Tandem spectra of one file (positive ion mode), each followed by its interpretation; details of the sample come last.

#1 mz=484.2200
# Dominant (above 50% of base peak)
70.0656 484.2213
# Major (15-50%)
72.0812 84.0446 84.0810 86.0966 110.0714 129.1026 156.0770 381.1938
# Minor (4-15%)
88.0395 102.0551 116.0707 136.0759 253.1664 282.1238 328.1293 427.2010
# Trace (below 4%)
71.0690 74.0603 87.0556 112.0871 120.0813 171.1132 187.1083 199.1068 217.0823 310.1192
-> Low-mass fragments fit 171.1132 C8H15N2O2+, 156.0770 C6H10N3O2+, 136.0759 C8H10NO+, 120.0813 C8H10N+, 116.0707 C5H10NO2+, 112.0871 C5H10N3+, 110.0714 C5H8N3+, 102.0551 C4H8NO2+, 88.0395 C3H6NO2+, 87.0556 C3H7N2O+, 86.0966 C5H12N+, 84.0810 C5H10N+, 84.0446 C4H6NO+, 74.0603 C3H8NO+, 72.0812 C4H10N+, 70.0656 C4H8N+. Commonly read as 136.0759 (tyrosine immonium), 110.0714 (histidine immonium), 86.0966 (leucine or isoleucine immonium), though other structures fit. No formula scored well. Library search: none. Elutes at 2.2 min.

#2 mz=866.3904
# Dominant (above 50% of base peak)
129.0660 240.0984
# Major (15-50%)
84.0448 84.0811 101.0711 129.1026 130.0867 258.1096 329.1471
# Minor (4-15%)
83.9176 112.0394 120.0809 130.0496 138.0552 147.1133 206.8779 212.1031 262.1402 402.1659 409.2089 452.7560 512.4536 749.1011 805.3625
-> Tentative composition C37H56N9O15+. Estimated probability 0.54. Elutes at 2.2 min.
Structure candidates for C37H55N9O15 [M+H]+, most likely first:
CC(=O)NC(CO)C(=O)NC(CCC(N)=O)C(=O)NC(C)C(=O)NC(CCC(=O)O)C(=O)NC(Cc1ccccc1)C(=O)NC(CC(=O)O)C(=O)NC(CCCCN)C(=O)O (in silico), p=0.11
not listed, p=0.89
Peak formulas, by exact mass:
84.0448 C4H6NO+
84.0811 C5H10N+
101.0711 C4H9N2O+
112.0394 C5H6NO2+
120.0809 C8H10N+
129.0660 C5H9N2O2+
130.0496 C5H8NO3+
130.0867 C6H12NO2+
138.0552 C7H8NO2+
147.1133 C6H15N2O2+
212.1031 C9H14N3O3+
240.0984 C10H14N3O4+
262.1402 C10H20N3O5+
402.1659 C20H24N3O6+

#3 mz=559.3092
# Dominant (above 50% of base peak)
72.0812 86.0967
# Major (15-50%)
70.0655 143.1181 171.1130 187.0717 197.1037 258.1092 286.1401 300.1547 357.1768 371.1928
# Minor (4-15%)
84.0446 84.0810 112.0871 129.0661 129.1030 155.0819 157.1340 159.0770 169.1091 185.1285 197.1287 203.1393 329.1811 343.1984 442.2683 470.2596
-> Tentative composition C24H43N6O9+. Estimated probability 0.69. Elutes at 2.2 min.
Peak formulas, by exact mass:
70.0655 C4H8N+
72.0812 C4H10N+
84.0446 C4H6NO+
84.0810 C5H10N+
86.0967 C5H12N+
112.0871 C5H10N3+
129.0661 C5H9N2O2+
143.1181 C7H15N2O+
155.0819 C7H11N2O2+
157.1340 C8H17N2O+
159.0770 C6H11N2O3+
169.1091 C7H13N4O+
171.1130 C8H15N2O2+
185.1285 C9H17N2O2+
187.0717 C7H11N2O4+
197.1037 C8H13N4O2+
197.1287 C10H17N2O2+
203.1393 C9H19N2O3+
258.1092 C10H16N3O5+
286.1401 C12H20N3O5+
343.1984 C15H27N4O5+
357.1768 C15H25N4O6+
371.1928 C16H27N4O6+
470.2596 C21H36N5O7+ (C3H7NO2 lost)

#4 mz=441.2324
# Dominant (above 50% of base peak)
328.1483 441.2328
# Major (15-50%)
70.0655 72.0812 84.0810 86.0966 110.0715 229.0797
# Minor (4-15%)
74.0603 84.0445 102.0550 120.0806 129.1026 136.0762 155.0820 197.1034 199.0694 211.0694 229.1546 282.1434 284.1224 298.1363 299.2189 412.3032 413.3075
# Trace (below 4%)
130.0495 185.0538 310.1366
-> Tentative composition C18H34N4NaO7+. Estimated probability 0.51. Elutes at 2.2 min.
Peak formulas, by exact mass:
70.0655 C4H8N+
72.0812 C4H10N+
74.0603 C3H8NO+
84.0445 C4H6NO+
84.0810 C5H10N+
86.0966 C5H12N+
102.0550 C4H8NO2+
110.0715 C5H8N3+
120.0806 C8H10N+
130.0495 C5H8NO3+
136.0762 C8H10NO+
155.0820 C7H11N2O2+
185.0538 C5H10N2NaO4+
197.1034 C8H13N4O2+
199.0694 C6H12N2NaO4+
211.0694 C7H12N2NaO4+
229.0797 C7H14N2NaO5+
229.1546 C11H21N2O3+
282.1434 C11H21N3NaO4+
284.1224 C10H19N3NaO5+
299.2189 C15H32NaO4+
310.1366 C12H21N3NaO5+
328.1483 C12H23N3NaO6+
441.2328 precursor

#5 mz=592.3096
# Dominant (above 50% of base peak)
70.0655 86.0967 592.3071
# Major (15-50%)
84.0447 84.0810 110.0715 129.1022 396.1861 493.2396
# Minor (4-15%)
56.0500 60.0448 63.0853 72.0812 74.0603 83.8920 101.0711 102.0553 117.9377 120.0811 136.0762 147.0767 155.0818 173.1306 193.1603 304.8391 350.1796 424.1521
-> Likely formula C25H43N7O8 ([M+Na]+, ion C25H43N7NaO8+). This ion alone may not settle the call. Estimated probability 0.82. Elutes at 2.2 min.
Peak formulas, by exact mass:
56.0500 C3H6N+
60.0448 C2H6NO+
70.0655 C4H8N+
72.0812 C4H10N+
74.0603 C3H8NO+
84.0447 C4H6NO+
84.0810 C5H10N+
86.0967 C5H12N+
101.0711 C4H9N2O+
102.0553 C4H8NO2+
110.0715 C5H8N3+
120.0811 C8H10N+
136.0762 C8H10NO+
147.0767 C5H11N2O3+
155.0818 C7H11N2O2+
396.1861 C15H27N5NaO6+
592.3071 precursor

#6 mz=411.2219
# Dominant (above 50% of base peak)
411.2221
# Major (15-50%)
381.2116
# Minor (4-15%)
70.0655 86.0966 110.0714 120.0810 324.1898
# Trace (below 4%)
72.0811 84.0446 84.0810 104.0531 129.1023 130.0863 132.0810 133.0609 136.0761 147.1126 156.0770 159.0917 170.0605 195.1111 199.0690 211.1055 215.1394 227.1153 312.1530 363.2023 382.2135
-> Tentative composition C17H32N4NaO6+. Estimated probability 0.65. Elutes at 2.2 min.
Peak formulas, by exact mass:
70.0655 C4H8N+
72.0811 C4H10N+
84.0446 C4H6NO+
84.0810 C5H10N+
86.0966 C5H12N+
110.0714 C5H8N3+
120.0810 C8H10N+
130.0863 C6H12NO2+
132.0810 C9H10N+
133.0609 C4H9N2O3+
136.0761 C8H10NO+
147.1126 C6H15N2O2+
156.0770 C6H10N3O2+
159.0917 C10H11N2+
170.0605 C11H8NO+
195.1111 C8H16N2NaO2+
199.0690 C6H12N2NaO4+
211.1055 C8H16N2NaO3+
215.1394 C10H19N2O3+
312.1530 C12H23N3NaO5+ (C5H9NO lost)
324.1898 C14H27N3NaO4+ (C3H5NO2 lost)
363.2023 C16H28N4NaO4+ (CH4O2 lost)
381.2116 C16H30N4NaO5+ (CH2O lost)
411.2221 precursor

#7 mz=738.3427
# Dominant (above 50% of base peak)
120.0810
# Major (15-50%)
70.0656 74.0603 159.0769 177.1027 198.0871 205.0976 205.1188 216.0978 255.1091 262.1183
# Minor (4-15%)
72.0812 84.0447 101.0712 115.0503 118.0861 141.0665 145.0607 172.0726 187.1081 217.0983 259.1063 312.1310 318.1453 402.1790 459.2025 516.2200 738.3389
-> Low-mass fragments fit 159.0769 C6H11N2O3+, 145.0607 C5H9N2O3+, 141.0665 C6H9N2O2+, 120.0810 C8H10N+, 118.0861 C5H12NO2+, 115.0503 C4H7N2O2+, 101.0712 C4H9N2O+, 84.0447 C4H6NO+, 74.0603 C3H8NO+, 72.0812 C4H10N+, 70.0656 C4H8N+. Commonly read as 120.0810 (phenylalanine immonium), 70.0656 (proline immonium), though other structures fit. Tentative formulas, best first: C39H52N3O9S+ (score 0.08, explains 100%). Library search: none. Elutes at 2.2 min.

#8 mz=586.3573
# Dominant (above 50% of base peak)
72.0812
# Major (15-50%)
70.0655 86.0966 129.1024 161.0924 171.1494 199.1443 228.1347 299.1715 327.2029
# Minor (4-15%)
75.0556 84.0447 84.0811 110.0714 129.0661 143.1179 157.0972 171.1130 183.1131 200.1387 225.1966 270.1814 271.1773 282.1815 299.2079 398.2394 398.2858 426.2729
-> Likely formula C26H47N7O8 ([M+H]+, ion C26H48N7O8+). Estimated probability 0.71. Elutes at 2.3 min.
Peak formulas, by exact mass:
70.0655 C4H8N+
72.0812 C4H10N+
75.0556 C2H7N2O+
84.0447 C4H6NO+
84.0811 C5H10N+
86.0966 C5H12N+
110.0714 C5H8N3+
129.0661 C5H9N2O2+
143.1179 C7H15N2O+
157.0972 C7H13N2O2+
161.0924 C6H13N2O3+
171.1130 C8H15N2O2+
171.1494 C9H19N2O+
183.1131 C9H15N2O2+
199.1443 C10H19N2O2+
200.1387 C9H18N3O2+
225.1966 C13H25N2O+
228.1347 C10H18N3O3+
270.1814 C13H24N3O3+
271.1773 C12H23N4O3+
282.1815 C14H24N3O3+
299.2079 C14H27N4O3+
398.2394 C18H32N5O5+
398.2858 C17H40N3O7+

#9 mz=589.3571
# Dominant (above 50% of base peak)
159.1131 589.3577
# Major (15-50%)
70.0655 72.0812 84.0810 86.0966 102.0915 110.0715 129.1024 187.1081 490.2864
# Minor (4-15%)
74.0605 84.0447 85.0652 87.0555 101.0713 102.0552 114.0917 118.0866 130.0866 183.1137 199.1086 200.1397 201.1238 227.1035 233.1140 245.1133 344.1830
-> Low-mass fragments fit 159.1131 C7H15N2O2+, 130.0866 C6H12NO2+, 118.0866 C5H12NO2+, 114.0917 C6H12NO+, 110.0715 C5H8N3+, 102.0915 C5H12NO+, 102.0552 C4H8NO2+, 101.0713 C4H9N2O+, 87.0555 C3H7N2O+, 86.0966 C5H12N+, 85.0652 C5H9O+, 84.0810 C5H10N+, 84.0447 C4H6NO+, 74.0605 C3H8NO+, 72.0812 C4H10N+, 70.0655 C4H8N+. Commonly read as 110.0715 (histidine immonium), 86.0966 (leucine or isoleucine immonium), 84.0810 (lysine or pipecolate immonium), though other structures fit. No formula scored well. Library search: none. Elutes at 2.3 min.

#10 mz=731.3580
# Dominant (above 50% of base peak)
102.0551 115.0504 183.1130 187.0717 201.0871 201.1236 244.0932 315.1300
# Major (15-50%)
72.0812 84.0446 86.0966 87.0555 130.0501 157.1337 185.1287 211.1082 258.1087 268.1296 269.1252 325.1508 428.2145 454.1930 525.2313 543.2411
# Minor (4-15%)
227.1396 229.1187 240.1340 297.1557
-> Likely formula C30H50N8O13 ([M+H]+, ion C30H51N8O13+). Likely class: Polypeptides. Estimated probability 0.84. Elutes at 2.3 min.
Peak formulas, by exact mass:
72.0812 C4H10N+
84.0446 C4H6NO+
86.0966 C5H12N+
87.0555 C3H7N2O+
102.0551 C4H8NO2+
115.0504 C4H7N2O2+
130.0501 C5H8NO3+
157.1337 C8H17N2O+
183.1130 C9H15N2O2+
185.1287 C9H17N2O2+
187.0717 C7H11N2O4+
201.0871 C8H13N2O4+
201.1236 C9H17N2O3+
211.1082 C10H15N2O3+
227.1396 C11H19N2O3+
229.1187 C10H17N2O4+
240.1340 C11H18N3O3+
244.0932 C9H14N3O5+
258.1087 C10H16N3O5+
268.1296 C12H18N3O4+
543.2411 C22H35N6O10+

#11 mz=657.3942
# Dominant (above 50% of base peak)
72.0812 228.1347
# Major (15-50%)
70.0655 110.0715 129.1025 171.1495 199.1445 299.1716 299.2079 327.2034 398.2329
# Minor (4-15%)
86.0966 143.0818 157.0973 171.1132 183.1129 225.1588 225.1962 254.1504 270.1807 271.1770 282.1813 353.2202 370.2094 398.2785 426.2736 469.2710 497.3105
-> Low-mass fragments fit 171.1495 C9H19N2O+, 171.1132 C8H15N2O2+, 157.0973 C7H13N2O2+, 143.0818 C6H11N2O2+, 110.0715 C5H8N3+, 86.0966 C5H12N+, 72.0812 C4H10N+, 70.0655 C4H8N+. Commonly read as 110.0715 (histidine immonium), 70.0655 (proline immonium), though other structures fit. No formula scored well. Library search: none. Elutes at 2.4 min.

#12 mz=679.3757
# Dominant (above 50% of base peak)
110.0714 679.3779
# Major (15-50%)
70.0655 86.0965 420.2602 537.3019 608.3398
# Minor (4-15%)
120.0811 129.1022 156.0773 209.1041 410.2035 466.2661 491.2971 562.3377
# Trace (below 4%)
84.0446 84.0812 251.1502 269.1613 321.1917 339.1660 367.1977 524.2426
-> Low-mass fragments fit 120.0811 C8H10N+, 110.0714 C5H8N3+, 86.0965 C5H12N+, 70.0655 C4H8N+. Commonly read as 110.0714 (histidine immonium), 86.0965 (leucine or isoleucine immonium), 70.0655 (proline immonium), though other structures fit. Tentative formulas, best first: C30H55N4O13+ (score 0.09, explains 100%). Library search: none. Elutes at 2.4 min.

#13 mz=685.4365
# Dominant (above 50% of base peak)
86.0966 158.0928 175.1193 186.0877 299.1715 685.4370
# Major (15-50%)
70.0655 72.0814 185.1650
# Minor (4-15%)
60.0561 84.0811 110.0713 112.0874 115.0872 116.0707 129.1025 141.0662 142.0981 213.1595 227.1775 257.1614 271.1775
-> Likely formula C30H56N10O8 ([M+H]+, ion C30H57N10O8+). Estimated probability 0.79. Elutes at 2.4 min.
Peak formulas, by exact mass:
70.0655 C4H8N+
72.0814 C4H10N+
84.0811 C5H10N+
86.0966 C5H12N+
110.0713 C5H8N3+
112.0874 C5H10N3+
115.0872 C5H11N2O+
116.0707 C5H10NO2+
141.0662 C6H9N2O2+
142.0981 C6H12N3O+
158.0928 C6H12N3O2+
175.1193 C6H15N4O2+
185.1650 C10H21N2O+
186.0877 C7H12N3O3+
213.1595 C11H21N2O2+
257.1614 C11H21N4O3+
271.1775 C12H23N4O3+
685.4370 precursor

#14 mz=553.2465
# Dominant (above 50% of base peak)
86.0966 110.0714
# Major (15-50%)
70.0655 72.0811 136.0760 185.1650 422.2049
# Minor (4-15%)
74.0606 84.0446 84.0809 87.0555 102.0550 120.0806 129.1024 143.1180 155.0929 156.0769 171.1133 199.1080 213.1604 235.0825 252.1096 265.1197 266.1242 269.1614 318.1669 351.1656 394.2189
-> Low-mass fragments fit 171.1133 C8H15N2O2+, 155.0929 C6H11N4O+, 143.1180 C7H15N2O+, 136.0760 C8H10NO+, 120.0806 C8H10N+, 110.0714 C5H8N3+, 102.0550 C4H8NO2+, 87.0555 C3H7N2O+, 86.0966 C5H12N+, 84.0809 C5H10N+, 84.0446 C4H6NO+, 72.0811 C4H10N+, 70.0655 C4H8N+. Commonly read as 136.0760 (tyrosine immonium), 110.0714 (histidine immonium), 86.0966 (leucine or isoleucine immonium), though other structures fit. Tentative formulas, best first: C20H37N6O12+ (score 0.08, explains 100%). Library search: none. Elutes at 2.4 min.

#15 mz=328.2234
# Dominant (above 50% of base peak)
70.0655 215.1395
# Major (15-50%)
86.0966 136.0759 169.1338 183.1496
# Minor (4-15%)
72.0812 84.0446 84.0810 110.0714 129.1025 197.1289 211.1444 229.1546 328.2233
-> Tentatively Ile-Pro-Val, CCC(C)C(N)C(=O)N1CCCC1C(=O)NC(C(=O)O)C(C)C or a related isomer (C16H29N3O4, [M+H]+). Estimated probability 0.52. Elutes at 2.4 min.
Peak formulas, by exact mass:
70.0655 C4H8N+
72.0812 C4H10N+
84.0446 C4H6NO+
84.0810 C5H10N+
86.0966 C5H12N+
110.0714 C5H8N3+
136.0759 C8H10NO+
169.1338 C9H17N2O+
183.1496 C10H19N2O+
197.1289 C10H17N2O2+
211.1444 C11H19N2O2+
215.1395 C10H19N2O3+
229.1546 C11H21N2O3+ (C5H9NO lost)
328.2233 precursor

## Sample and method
Source: Mus musculus
MS platform: Q Exactive
Preparation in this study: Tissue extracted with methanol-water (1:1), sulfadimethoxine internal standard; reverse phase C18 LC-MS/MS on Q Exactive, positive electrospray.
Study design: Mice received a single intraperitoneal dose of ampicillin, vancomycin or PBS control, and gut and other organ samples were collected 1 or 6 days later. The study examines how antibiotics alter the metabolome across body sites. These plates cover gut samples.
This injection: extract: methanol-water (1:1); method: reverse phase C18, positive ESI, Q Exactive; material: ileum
Data set: ABX 3D Mouse Plates 1-16
Keywords: 3DMouse
Accession: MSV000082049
